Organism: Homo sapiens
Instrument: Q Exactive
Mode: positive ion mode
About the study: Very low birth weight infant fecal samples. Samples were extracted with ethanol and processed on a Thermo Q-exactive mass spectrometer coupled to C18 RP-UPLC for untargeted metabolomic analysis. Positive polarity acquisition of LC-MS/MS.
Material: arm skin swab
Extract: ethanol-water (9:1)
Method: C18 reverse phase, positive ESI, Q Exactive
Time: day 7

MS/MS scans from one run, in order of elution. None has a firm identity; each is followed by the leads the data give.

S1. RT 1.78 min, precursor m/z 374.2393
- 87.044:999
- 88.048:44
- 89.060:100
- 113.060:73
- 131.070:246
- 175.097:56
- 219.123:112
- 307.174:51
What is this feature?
Best ion formula, uncertain: C15H36NO9+. Estimated probability 0.66.
Assigned peaks: 307.174 C14H27O7+ (CH9NO2 lost) | 175.097 C8H15O4+ (C7H21NO5 lost) | 131.070 C6H11O3+ | 113.060 C6H9O2+ | 89.060 C4H9O2+ | 87.044 C4H7O2+
Possible structures for C15H32O9 [M+NH4]+ (probability): COC(O)COCCOCCOCCOCCOCCOCCO: 0.41 | other: 0.59

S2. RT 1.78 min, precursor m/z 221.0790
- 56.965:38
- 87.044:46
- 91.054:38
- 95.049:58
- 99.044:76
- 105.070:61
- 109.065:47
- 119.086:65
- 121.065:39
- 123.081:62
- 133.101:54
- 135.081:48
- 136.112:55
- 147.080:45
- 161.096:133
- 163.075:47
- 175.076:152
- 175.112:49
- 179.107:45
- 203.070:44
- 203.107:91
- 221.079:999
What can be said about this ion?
C10H14NaO4+; most likely C10H14O4 as [M+Na]+. No structure assigned. A better scan would help confirm this. Estimated probability 0.73.
Assigned peaks: 221.079 C10H14NaO4+ precursor | 163.075 C10H11O2+ (H3NaO2 lost) | 147.080 C10H11O+ (H3NaO3 lost) | 135.081 C9H11O+ (CH3NaO3 lost) | 123.081 C8H11O+ (C2H3NaO3 lost) | 121.065 C8H9O+ (C2H5NaO3 lost) | 119.086 C9H11+ (CH3NaO4 lost) | 109.065 C7H9O+ (C3H5NaO3 lost) | 105.070 C8H9+ (C2H5NaO4 lost) | 99.044 C5H7O2+ (C5H7NaO2 lost) | 95.049 C6H7O+ (C4H7NaO3 lost) | 91.054 C7H7+ (C3H7NaO4 lost) | 87.044 C4H7O2+ (C6H7NaO2 lost)

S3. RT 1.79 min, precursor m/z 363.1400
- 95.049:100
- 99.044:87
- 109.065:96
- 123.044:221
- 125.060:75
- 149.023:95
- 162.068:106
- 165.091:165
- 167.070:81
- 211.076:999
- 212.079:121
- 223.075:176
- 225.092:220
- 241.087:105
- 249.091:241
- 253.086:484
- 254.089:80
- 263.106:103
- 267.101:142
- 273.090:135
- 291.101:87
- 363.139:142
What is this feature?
Best ion formula, uncertain: C20H21F2O4+. Estimated probability 0.58.
Assigned peaks: 363.139 C20H21F2O4+ precursor | 291.101 C16H16FO4+ (C4H5F lost) | 167.070 C9H11O3+ (C11H10F2O lost) | 149.023 C8H5O3+ | 125.060 C7H9O2+ | 123.044 C7H7O2+ | 109.065 C7H9O+ | 99.044 C5H7O2+ | 95.049 C6H7O+
Possible structures for C20H20F2O4 [M+H]+ (probability): COCc1cc(O)cc2c1OC(c1ccc(O)cc1)C1CC(F)(F)CC21: 0.20 | CCCOc1c(-c2cccc3c2CCC3=O)ccc(OC(F)F)c1OC: 0.15 | CCCOc1c(-c2cccc3c2CCC3=O)ccc(OC)c1OC(F)F: 0.13 | other: 0.52
